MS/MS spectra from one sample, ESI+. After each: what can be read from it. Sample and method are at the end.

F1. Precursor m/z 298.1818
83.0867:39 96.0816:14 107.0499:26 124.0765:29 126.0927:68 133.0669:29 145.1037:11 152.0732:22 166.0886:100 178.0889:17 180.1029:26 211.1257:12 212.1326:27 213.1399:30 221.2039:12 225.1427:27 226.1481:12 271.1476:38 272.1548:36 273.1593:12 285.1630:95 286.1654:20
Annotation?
Small ions: 126.0927 C7H12NO+, 124.0765 C7H10NO+, 107.0499 C7H7O+, 96.0816 C6H10N+, 83.0867 C6H11+. No confident formula. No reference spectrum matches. tR 4.1 min.

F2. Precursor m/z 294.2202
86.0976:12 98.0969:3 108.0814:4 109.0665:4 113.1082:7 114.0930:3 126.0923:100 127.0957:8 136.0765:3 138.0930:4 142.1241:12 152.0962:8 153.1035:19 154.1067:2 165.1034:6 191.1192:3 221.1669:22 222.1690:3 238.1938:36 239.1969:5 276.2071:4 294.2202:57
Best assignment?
Small ions: 153.1035 C8H13N2O+, 142.1241 C8H16NO+, 126.0923 C7H12NO+, 113.1082 C6H13N2+, 86.0976 C5H12N+. No confident formula. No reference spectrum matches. tR 4.0 min.

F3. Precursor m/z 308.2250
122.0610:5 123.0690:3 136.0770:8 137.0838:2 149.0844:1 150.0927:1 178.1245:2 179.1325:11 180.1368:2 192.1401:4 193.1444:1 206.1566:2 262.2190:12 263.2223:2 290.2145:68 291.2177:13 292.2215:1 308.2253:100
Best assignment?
Best ion formula, uncertain: C18H30NO3+. A better scan would help confirm this. tR 4.2 min.

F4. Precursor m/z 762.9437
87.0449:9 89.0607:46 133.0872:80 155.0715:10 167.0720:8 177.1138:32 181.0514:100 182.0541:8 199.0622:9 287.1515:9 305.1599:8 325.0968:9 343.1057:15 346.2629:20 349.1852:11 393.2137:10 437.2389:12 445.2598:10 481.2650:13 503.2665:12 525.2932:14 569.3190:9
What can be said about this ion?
Small ions: 155.0715 C8H11O3+, 133.0872 C6H13O3+, 89.0607 C4H9O2+, 87.0449 C4H7O2+. No confident formula. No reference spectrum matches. tR 4.0 min.

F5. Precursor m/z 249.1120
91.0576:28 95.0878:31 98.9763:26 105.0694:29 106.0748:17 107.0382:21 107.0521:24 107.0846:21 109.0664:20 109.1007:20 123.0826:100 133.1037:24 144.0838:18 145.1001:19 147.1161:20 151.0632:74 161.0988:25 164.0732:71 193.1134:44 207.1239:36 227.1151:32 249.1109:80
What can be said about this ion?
Best ion formula, uncertain: C12H18NaO4+. This ion alone may not settle the call. Some main peaks are unassigned, so the spectrum may be mixed. tR 4.1 min.

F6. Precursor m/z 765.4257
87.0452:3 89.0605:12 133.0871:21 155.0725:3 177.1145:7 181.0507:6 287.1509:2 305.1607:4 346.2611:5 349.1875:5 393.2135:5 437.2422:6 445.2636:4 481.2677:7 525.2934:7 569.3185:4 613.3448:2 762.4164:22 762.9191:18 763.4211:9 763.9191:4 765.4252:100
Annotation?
Small ions: 133.0871 C6H13O3+, 89.0605 C4H9O2+, 87.0452 C4H7O2+. No confident formula. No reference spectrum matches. tR 4.0 min.

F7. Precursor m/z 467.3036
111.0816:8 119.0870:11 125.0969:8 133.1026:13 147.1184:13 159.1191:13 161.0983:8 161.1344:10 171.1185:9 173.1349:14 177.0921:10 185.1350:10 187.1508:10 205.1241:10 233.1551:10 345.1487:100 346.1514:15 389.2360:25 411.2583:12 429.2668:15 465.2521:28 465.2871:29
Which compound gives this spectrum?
Best ion formula, uncertain: C26H43O7+. A better scan would help confirm this. Some main peaks are unassigned, so the spectrum may be mixed. tR 4.2 min.

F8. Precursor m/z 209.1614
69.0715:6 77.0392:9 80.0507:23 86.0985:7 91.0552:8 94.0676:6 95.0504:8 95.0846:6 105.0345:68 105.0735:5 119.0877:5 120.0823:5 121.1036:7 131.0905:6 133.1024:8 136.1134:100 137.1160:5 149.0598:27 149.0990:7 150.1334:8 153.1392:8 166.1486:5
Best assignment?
No confident formula. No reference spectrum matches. tR 4.2 min.

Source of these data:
Organism: Homo sapiens
MS platform: impact
Method: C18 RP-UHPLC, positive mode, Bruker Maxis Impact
Material: Urine
Data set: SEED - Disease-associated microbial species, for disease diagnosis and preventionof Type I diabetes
